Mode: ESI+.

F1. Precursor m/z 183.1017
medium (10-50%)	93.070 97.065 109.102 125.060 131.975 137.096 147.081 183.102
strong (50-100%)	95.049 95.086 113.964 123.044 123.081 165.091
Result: Likely formula C10H14O3 ([M+H]+, ion C10H15O3+). RT = 4.8 min.
Fragment ions: 183.102: C10H15O3+ (precursor) | 165.091: C10H13O2+ loss of H2O | 147.081: C10H11O+ loss of 2 H2O | 137.096: C9H13O+ loss of CH2O2 | 125.060: C7H9O2+ loss of C3H6O | 123.081: C8H11O+ loss of C2H4O2 | 123.044: C7H7O2+ loss of C3H8O | 109.102: C8H13+ loss of C2H2O3 | 97.065: C6H9O+ loss of C4H6O2 | 95.086: C7H11+ loss of C3H4O3 | 95.049: C6H7O+ loss of C4H8O2 | 93.070: C7H9+ loss of C3H6O3

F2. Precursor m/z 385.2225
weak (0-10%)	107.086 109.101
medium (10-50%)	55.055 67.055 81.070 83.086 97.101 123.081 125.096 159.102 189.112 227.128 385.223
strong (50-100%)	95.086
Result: Formula candidates: C20H33O7+ (score 0.87, explains 92%). If C20H33O7+: peaks explained: 227.128 C12H19O4+, 189.112 C9H17O4+, 159.102 C8H15O3+, 125.096 C8H13O+, 123.081 C8H11O+, 109.101 C8H13+, 107.086 C8H11+, 97.101 C7H13+, 95.086 C7H11+, 83.086 C6H11+, 81.070 C6H9+, 67.055 C5H7+, 55.055 C4H7+. RT = 4.8 min

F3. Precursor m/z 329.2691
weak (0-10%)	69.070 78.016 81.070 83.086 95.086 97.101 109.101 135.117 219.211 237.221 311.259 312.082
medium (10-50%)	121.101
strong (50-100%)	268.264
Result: Composition C19H37O4+; not identified further. Some main peaks are unassigned, so the spectrum may be mixed. RT = 4.8 min

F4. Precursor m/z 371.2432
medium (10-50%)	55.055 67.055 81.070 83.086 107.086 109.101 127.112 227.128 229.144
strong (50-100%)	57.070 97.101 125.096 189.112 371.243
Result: Best ion formula, uncertain: C20H35O6+. RT = 4.9 min.
Fragment ions: 371.243: C20H35O6+ (precursor) | 229.144: C12H21O4+ | 227.128: C12H19O4+ | 189.112: C9H17O4+ | 127.112: C8H15O+ | 125.096: C8H13O+ | 109.101: C8H13+ | 107.086: C8H11+ | 97.101: C7H13+ | 83.086: C6H11+ | 81.070: C6H9+ | 67.055: C5H7+ | 57.070: C4H9+ | 55.055: C4H7+

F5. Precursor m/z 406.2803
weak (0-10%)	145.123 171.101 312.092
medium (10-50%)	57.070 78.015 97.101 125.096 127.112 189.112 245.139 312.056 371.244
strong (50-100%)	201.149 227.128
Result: Best ion formula, uncertain: C20H40NO7+. RT = 4.9 min.
Fragment ions: 371.244: C20H35O6+ loss of H2O + NH3 | 245.139: C12H21O5+ | 201.149: C11H21O3+ | 189.112: C9H17O4+ | 171.101: C9H15O3+ | 145.123: C8H17O2+ | 127.112: C8H15O+ | 125.096: C8H13O+ | 97.101: C7H13+ | 57.070: C4H9+

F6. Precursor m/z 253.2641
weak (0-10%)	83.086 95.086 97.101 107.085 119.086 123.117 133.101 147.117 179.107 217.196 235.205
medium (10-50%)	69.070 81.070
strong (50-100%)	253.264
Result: Fragments with one fitting formula: 123.117 C9H15+, 97.101 C7H13+, 95.086 C7H11+, 83.086 C6H11+, 81.070 C6H9+, 69.070 C5H9+. Formula candidates: C16H33N2+ (score 0.46, explains 68%). RT = 5.0 min

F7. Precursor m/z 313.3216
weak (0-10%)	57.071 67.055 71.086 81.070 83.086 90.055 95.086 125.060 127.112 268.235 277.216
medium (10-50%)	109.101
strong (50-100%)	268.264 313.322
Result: [M+H]+ of C19H40N2O; a weak lead is N-[3-(dimethylamino)propyl]tetradecanamide, CCCCCCCCCCCCCC(=O)NCCCN(C)C or something close to it. RT = 5.1 min.
Fragment ions: 313.322: C19H41N2O+ (precursor) | 268.264: C17H34NO+ loss of C2H7N | 109.101: C8H13+ | 95.086: C7H11+ | 81.070: C6H9+ | 67.055: C5H7+
Ranked candidates for C19H40N2O [M+H]+: N-[3-(dimethylamino)propyl]tetradecanamide, CCCCCCCCCCCCCC(=O)NCCCN(C)C, p=0.66 | not listed, p=0.34

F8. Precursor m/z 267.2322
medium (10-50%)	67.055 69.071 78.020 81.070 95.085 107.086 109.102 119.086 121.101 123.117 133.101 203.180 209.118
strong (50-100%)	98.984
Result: Likely formula C17H30O2 ([M+H]+, ion C17H31O2+). RT = 5.2 min.
Fragment ions: 203.180: C15H23+ loss of C2H8O2 | 133.101: C10H13+ | 123.117: C9H15+ | 121.101: C9H13+ | 119.086: C9H11+ | 109.102: C8H13+ | 107.086: C8H11+ | 95.085: C7H11+ | 81.070: C6H9+ | 69.071: C5H9+ | 67.055: C5H7+

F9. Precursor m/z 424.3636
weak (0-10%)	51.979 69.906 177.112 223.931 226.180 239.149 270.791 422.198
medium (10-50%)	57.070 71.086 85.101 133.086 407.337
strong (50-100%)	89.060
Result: [M+NH4]+ of C22H46O6; a weak lead is Laureth-5, CCCCCCCCCCCCOCCOCCOCCOCCOCCO or something close to it. Class: Organooxygen compounds. RT = 5.3 min.
Fragment ions: 407.337: C22H47O6+ loss of NH3 | 239.149: C10H23O6+ | 226.180: C13H24NO2+ | 85.101: C6H13+ | 71.086: C5H11+ | 57.070: C4H9+
Ranked candidates for C22H46O6 [M+NH4]+: Laureth-5, CCCCCCCCCCCCOCCOCCOCCOCCOCCO, p=0.67 | CCCCCC(C)CCCCCOCCOCCOCCOCCOCCO, p=0.07 | CCCCCCCCC(C)CCOCCOCCOCCOCCOCCO, p=0.06 | CCCCCCC(C)CCCCOCCOCCOCCOCCOCCO, p=0.03 | not listed, p=0.17

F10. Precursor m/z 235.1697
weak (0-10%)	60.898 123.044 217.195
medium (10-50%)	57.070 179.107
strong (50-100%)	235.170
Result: [M+H]+ of C15H22O2, probably 3,5-Ditert-butyl-4-hydroxybenzaldehyde, CC(C)(C)c1cc(C=O)cc(C(C)(C)C)c1O. RT = 5.3 min.
Fragment ions: 235.170: C15H23O2+ (precursor) | 179.107: C11H15O2+ (*c1cc(C=O)cc(C(C)(C)C)c1O) | 123.044: C7H7O2+ | 57.070: C4H9+ (*C(C)(C)C)
Ranked candidates for C15H22O2 [M+H]+: 3,5-Ditert-butyl-4-hydroxybenzaldehyde, CC(C)(C)c1cc(C=O)cc(C(C)(C)C)c1O, p=0.88 | 3,5-Di-tert-butylsalicylaldehyde, CC(C)(C)c1cc(C=O)c(O)c(C(C)(C)C)c1, p=0.06 | not listed, p=0.06

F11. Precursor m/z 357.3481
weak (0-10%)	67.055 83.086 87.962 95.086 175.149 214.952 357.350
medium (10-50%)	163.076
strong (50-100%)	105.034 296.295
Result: Likely formula C21H44N2O2 ([M+H]+, ion C21H45N2O2+). RT = 5.4 min.
Fragment ions: 357.350: C21H45N2O2+ (precursor) | 296.295: C19H38NO+ loss of C2H7NO | 175.149: C13H19+ | 95.086: C7H11+ | 83.086: C6H11+ | 67.055: C5H7+
Ranked candidates for C21H44N2O2 [M+H]+: 3-(hexadecanoylamino)-N,N-dimethylpropan-1-amine oxide, CCCCCCCCCCCCCCCC(=O)NCCC[N+](C)(C)[O-], p=0.49 | not listed, p=0.51

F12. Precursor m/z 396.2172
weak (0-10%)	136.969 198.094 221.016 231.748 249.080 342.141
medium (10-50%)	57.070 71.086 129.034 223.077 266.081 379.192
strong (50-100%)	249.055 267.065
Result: Likely formula C24H26O4 ([M+NH4]+, ion C24H30NO4+). RT = 5.5 min.
Fragment ions: 379.192: C24H27O4+ loss of NH3 | 267.065: C16H11O4+ | 266.081: C16H12NO3+ | 129.034: C9H5O+ | 71.086: C5H11+ | 57.070: C4H9+

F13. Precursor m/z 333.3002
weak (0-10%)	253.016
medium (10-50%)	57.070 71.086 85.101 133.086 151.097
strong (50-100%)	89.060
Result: [M+H]+ of C19H40O4; a weak lead is 2-[2-(2-tridecoxyethoxy)ethoxy]ethanol, CCCCCCCCCCCCCOCCOCCOCCO or something close to it. Class: Organooxygen compounds. RT = 5.5 min.
Fragment ions: 151.097: C6H15O4+ | 85.101: C6H13+ | 71.086: C5H11+ | 57.070: C4H9+
Ranked candidates for C19H40O4 [M+H]+: 2-[2-(2-tridecoxyethoxy)ethoxy]ethanol, CCCCCCCCCCCCCOCCOCCOCCO, p=0.64 | 2-[2-[2-(11-methyldodecoxy)ethoxy]ethoxy]ethanol, CC(C)CCCCCCCCCCOCCOCCOCCO, p=0.04 | not listed, p=0.32

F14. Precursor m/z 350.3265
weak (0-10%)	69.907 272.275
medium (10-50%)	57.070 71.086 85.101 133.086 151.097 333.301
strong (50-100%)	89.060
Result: [M+NH4]+ of C19H40O4; a weak lead is 2-[2-(2-tridecoxyethoxy)ethoxy]ethanol, CCCCCCCCCCCCCOCCOCCOCCO or something close to it. Class: Organooxygen compounds. RT = 5.5 min.
Fragment ions: 333.301: C19H41O4+ loss of NH3 | 151.097: C6H15O4+ | 85.101: C6H13+ | 71.086: C5H11+ | 57.070: C4H9+
Ranked candidates for C19H40O4 [M+NH4]+: 2-[2-(2-tridecoxyethoxy)ethoxy]ethanol, CCCCCCCCCCCCCOCCOCCOCCO, p=0.58 | 2-[2-[2-(11-methyldodecoxy)ethoxy]ethoxy]ethanol, CC(C)CCCCCCCCCCOCCOCCOCCO, p=0.07 | not listed, p=0.35

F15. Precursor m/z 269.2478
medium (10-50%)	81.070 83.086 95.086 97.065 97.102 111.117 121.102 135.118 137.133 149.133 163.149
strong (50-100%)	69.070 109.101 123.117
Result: Likely formula C17H32O2 ([M+H]+, ion C17H33O2+). RT = 5.6 min.
Fragment ions: 137.133: C10H17+ | 135.118: C10H15+ | 123.117: C9H15+ | 121.102: C9H13+ | 111.117: C8H15+ | 109.101: C8H13+ | 97.102: C7H13+ | 97.065: C6H9O+ | 95.086: C7H11+ | 83.086: C6H11+ | 81.070: C6H9+ | 69.070: C5H9+
Ranked candidates for C17H32O2 [M+H]+: CC(O)CC1C(C)(O)CCC2C(C)(C)CCCC21C, p=0.16 | not listed, p=0.84

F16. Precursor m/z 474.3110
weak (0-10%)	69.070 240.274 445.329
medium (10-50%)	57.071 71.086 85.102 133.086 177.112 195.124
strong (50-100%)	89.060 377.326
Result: [M+NH4]+ of C21H44O8S; a weak lead is CCCCCCCCCCCCCOCCOCCOCCOCCOS(=O)(=O)O or something close to it. Class: Organic sulfuric acids and derivatives. RT = 5.6 min.
Fragment ions: 377.326: C21H45O5+ loss of H3NO3S | 195.124: C8H19O5+ | 177.112: C8H17O4+ | 133.086: C6H13O3+ | 89.060: C4H9O2+ | 85.102: C6H13+ | 71.086: C5H11+ | 69.070: C5H9+ | 57.071: C4H9+
Ranked candidates for C21H44O8S [M+NH4]+: CCCCCCCCCCCCCOCCOCCOCCOCCOS(=O)(=O)O, p=0.61 | not listed, p=0.39

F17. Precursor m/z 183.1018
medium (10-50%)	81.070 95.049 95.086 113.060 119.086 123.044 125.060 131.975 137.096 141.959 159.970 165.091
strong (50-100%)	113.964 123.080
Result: Likely formula C10H14O3 ([M+H]+, ion C10H15O3+). RT = 5.6 min.
Fragment ions: 165.091: C10H13O2+ loss of H2O | 137.096: C9H13O+ loss of CH2O2 | 125.060: C7H9O2+ loss of C3H6O | 123.080: C8H11O+ loss of C2H4O2 | 123.044: C7H7O2+ loss of C3H8O | 119.086: C9H11+ loss of CH2O2 + H2O | 113.060: C6H9O2+ loss of C4H6O | 95.086: C7H11+ loss of C3H4O3 | 95.049: C6H7O+ loss of C4H8O2 | 81.070: C6H9+

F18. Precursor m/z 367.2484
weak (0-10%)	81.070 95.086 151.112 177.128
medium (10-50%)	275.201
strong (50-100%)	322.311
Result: Composition C21H35O5+; not identified further. A better scan would help confirm this. Some main peaks are unassigned, so the spectrum may be mixed. RT = 5.7 min

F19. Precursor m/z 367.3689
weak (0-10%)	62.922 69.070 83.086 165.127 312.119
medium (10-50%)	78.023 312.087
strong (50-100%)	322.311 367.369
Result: [M+H]+ of C23H46N2O; a weak lead is N-[3-(dimethylamino)propyl]octadec-9-enamide, CCCCCCCCC=CCCCCCCCC(=O)NCCCN(C)C or something close to it. Class: Fatty Acyls. RT = 5.7 min.
Fragment ions: 367.369: C23H47N2O+ (precursor) | 322.311: C21H40NO+ loss of C2H7N | 165.127: C11H17O+ | 83.086: C6H11+ | 69.070: C5H9+
Ranked candidates for C23H46N2O [M+H]+: N-[3-(dimethylamino)propyl]octadec-9-enamide, CCCCCCCCC=CCCCCCCCC(=O)NCCCN(C)C, p=0.54 | not listed, p=0.46

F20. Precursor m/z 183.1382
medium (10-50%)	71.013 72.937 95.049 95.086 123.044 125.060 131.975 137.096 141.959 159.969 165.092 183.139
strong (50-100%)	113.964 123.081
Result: Likely formula C11H18O2 ([M+H]+, ion C11H19O2+). RT = 5.7 min

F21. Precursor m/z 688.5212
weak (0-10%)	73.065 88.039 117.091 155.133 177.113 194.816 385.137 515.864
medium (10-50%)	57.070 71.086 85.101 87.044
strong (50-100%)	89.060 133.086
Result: [M+NH4]+ of C34H70O12; a weak lead is CCCCCCCCCCCCOCCOCCOCCOCCOCCOCCOCCOCCOCCOCCOCCO or something close to it. Class: Organooxygen compounds. RT = 5.8 min.
Fragment ions: 177.113: C8H17O4+ | 133.086: C6H13O3+ | 117.091: C6H13O2+ | 89.060: C4H9O2+ | 87.044: C4H7O2+ | 85.101: C6H13+ | 73.065: C4H9O+ | 71.086: C5H11+ | 57.070: C4H9+
Ranked candidates for C34H70O12 [M+NH4]+: CCCCCCCCCCCCOCCOCCOCCOCCOCCOCCOCCOCCOCCOCCOCCO, p=0.56 | not listed, p=0.44

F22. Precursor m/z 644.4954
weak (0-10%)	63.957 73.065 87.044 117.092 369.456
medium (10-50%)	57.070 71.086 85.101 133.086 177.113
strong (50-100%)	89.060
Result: [M+NH4]+ of C32H66O11; a weak lead is CCCCCCCCCCCCOCCOCCOCCOCCOCCOCCOCCOCCOCCOCCO or something close to it. Class: Organooxygen compounds. RT = 5.8 min.
Fragment ions: 177.113: C8H17O4+ | 133.086: C6H13O3+ | 117.092: C6H13O2+ | 89.060: C4H9O2+ | 87.044: C4H7O2+ | 85.101: C6H13+ | 73.065: C4H9O+ | 71.086: C5H11+ | 57.070: C4H9+
Ranked candidates for C32H66O11 [M+NH4]+: CCCCCCCCCCCCOCCOCCOCCOCCOCCOCCOCCOCCOCCOCCO, p=0.53 | not listed, p=0.47

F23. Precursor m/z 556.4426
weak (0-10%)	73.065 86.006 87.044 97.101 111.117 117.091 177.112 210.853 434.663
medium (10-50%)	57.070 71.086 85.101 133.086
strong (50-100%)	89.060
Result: [M+NH4]+ of C28H58O9; probably Octaethylene glycol monododecyl ether, CCCCCCCCCCCCOCCOCCOCCOCCOCCOCCOCCOCCO or a near isomer. Class: Organooxygen compounds. RT = 5.8 min.
Fragment ions: 177.112: C8H17O4+ | 133.086: C6H13O3+ | 117.091: C6H13O2+ | 89.060: C4H9O2+ | 87.044: C4H7O2+ | 85.101: C6H13+ | 73.065: C4H9O+ | 71.086: C5H11+ | 57.070: C4H9+
Ranked candidates for C28H58O9 [M+NH4]+: Octaethylene glycol monododecyl ether, CCCCCCCCCCCCOCCOCCOCCOCCOCCOCCOCCOCCO, p=0.74 | not listed, p=0.26

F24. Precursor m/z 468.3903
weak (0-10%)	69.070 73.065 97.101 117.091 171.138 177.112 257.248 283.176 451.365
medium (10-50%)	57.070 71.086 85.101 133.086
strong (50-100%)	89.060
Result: [M+NH4]+ of C24H50O7; a weak lead is Hexaethylene glycol monododecyl ether, CCCCCCCCCCCCOCCOCCOCCOCCOCCOCCO or something close to it. Class: Organooxygen compounds. RT = 5.9 min.
Fragment ions: 283.176: C12H27O7+ | 257.248: C16H33O2+ | 85.101: C6H13+ | 73.065: C4H9O+ | 71.086: C5H11+ | 57.070: C4H9+
Ranked candidates for C24H50O7 [M+NH4]+: Hexaethylene glycol monododecyl ether, CCCCCCCCCCCCOCCOCCOCCOCCOCCOCCO, p=0.57 | not listed, p=0.43

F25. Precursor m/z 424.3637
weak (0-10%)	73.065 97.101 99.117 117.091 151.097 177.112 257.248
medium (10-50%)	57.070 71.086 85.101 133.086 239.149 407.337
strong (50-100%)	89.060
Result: [M+NH4]+ of C22H46O6; a weak lead is Laureth-5, CCCCCCCCCCCCOCCOCCOCCOCCOCCO or something close to it. Class: Organooxygen compounds. RT = 5.9 min.
Fragment ions: 407.337: C22H47O6+ loss of NH3 | 239.149: C10H23O6+ | 85.101: C6H13+ | 71.086: C5H11+ | 57.070: C4H9+
Ranked candidates for C22H46O6 [M+NH4]+: Laureth-5, CCCCCCCCCCCCOCCOCCOCCOCCOCCO, p=0.69 | CCCCCC(C)CCCCCOCCOCCOCCOCCOCCO, p=0.07 | CCCCCCCCC(C)CCOCCOCCOCCOCCOCCO, p=0.06 | CCCCCCC(C)CCCCOCCOCCOCCOCCOCCO, p=0.03 | not listed, p=0.15

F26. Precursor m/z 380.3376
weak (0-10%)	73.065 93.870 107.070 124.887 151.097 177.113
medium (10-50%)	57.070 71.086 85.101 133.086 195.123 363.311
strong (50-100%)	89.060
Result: [M+NH4]+ of C20H42O5; probably 3,6,9,12-Tetraoxatetracosan-1-ol, CCCCCCCCCCCCOCCOCCOCCOCCO or a near isomer. RT = 5.9 min.
Fragment ions: 363.311: C20H43O5+ loss of NH3 | 195.123: C8H19O5+ | 151.097: C6H15O4+ | 107.070: C4H11O3+ | 85.101: C6H13+ | 71.086: C5H11+ | 57.070: C4H9+
Ranked candidates for C20H42O5 [M+NH4]+: 3,6,9,12-Tetraoxatetracosan-1-ol, CCCCCCCCCCCCOCCOCCOCCOCCO, p=0.80 | 2-[2-[2-[2-(5-methylundecoxy)ethoxy]ethoxy]ethoxy]ethanol, CCCCCCC(C)CCCCOCCOCCOCCOCCO, p=0.05 | not listed, p=0.15

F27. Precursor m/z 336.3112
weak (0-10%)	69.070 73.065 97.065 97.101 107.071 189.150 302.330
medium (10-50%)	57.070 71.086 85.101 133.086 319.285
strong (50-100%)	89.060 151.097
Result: [M+NH4]+ of C18H38O4; probably Triethylene Glycol Monododecyl Ether, CCCCCCCCCCCCOCCOCCOCCO or a near isomer. Class: Organooxygen compounds. RT = 6.0 min.
Fragment ions: 319.285: C18H39O4+ loss of NH3 | 151.097: C6H15O4+ | 85.101: C6H13+ | 71.086: C5H11+ | 57.070: C4H9+
Ranked candidates for C18H38O4 [M+NH4]+: Triethylene Glycol Monododecyl Ether, CCCCCCCCCCCCOCCOCCOCCO, p=0.79 | 2-[2-[2-(10-methylundecoxy)ethoxy]ethoxy]ethanol, CC(C)CCCCCCCCCOCCOCCOCCO, p=0.03 | not listed, p=0.18

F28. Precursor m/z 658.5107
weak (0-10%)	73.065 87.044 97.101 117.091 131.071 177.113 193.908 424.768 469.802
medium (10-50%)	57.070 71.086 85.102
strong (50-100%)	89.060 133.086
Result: [M+NH4]+ of C33H68O11; a weak lead is C13-Alcohol-10-ethoxylate, CCCCCCCCCCCCCOCCOCCOCCOCCOCCOCCOCCOCCOCCOCCO or something close to it. Class: Organooxygen compounds. RT = 6.1 min.
Fragment ions: 177.113: C8H17O4+ | 133.086: C6H13O3+ | 131.071: C6H11O3+ | 117.091: C6H13O2+ | 97.101: C7H13+ | 89.060: C4H9O2+ | 87.044: C4H7O2+ | 85.102: C6H13+ | 73.065: C4H9O+ | 71.086: C5H11+ | 57.070: C4H9+
Ranked candidates for C33H68O11 [M+NH4]+: C13-Alcohol-10-ethoxylate, CCCCCCCCCCCCCOCCOCCOCCOCCOCCOCCOCCOCCOCCOCCO, p=0.38 | CC(C)CCCCCCCCCCOCCOCCOCCOCCOCCOCCOCCOCCOCCOCCO, p=0.04 | not listed, p=0.58

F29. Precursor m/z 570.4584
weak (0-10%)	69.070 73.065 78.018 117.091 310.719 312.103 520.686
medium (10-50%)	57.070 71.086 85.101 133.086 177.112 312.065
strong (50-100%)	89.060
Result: [M+NH4]+ of C29H60O9; a weak lead is CCCCCCCCCCCCCOCCOCCOCCOCCOCCOCCOCCOCCO or something close to it. RT = 6.1 min.
Fragment ions: 177.112: C8H17O4+ | 133.086: C6H13O3+ | 117.091: C6H13O2+ | 89.060: C4H9O2+ | 85.101: C6H13+ | 73.065: C4H9O+ | 71.086: C5H11+ | 57.070: C4H9+
Ranked candidates for C29H60O9 [M+NH4]+: CCCCCCCCCCCCCOCCOCCOCCOCCOCCOCCOCCOCCO, p=0.53 | CC(C)CCCCCCCCCCOCCOCCOCCOCCOCCOCCOCCOCCO, p=0.05 | CCCCCCCCCCCC(C)OCCOCCOCCOCCOCCOCCOCCOCCO, p=0.04 | not listed, p=0.38

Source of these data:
Source: Homo sapiens
Acquired on: Q Exactive
Material: skin swab
Dataset: Pharm vs Control Skin study
Keywords: Skin, Metabolomics, Drugs
Repository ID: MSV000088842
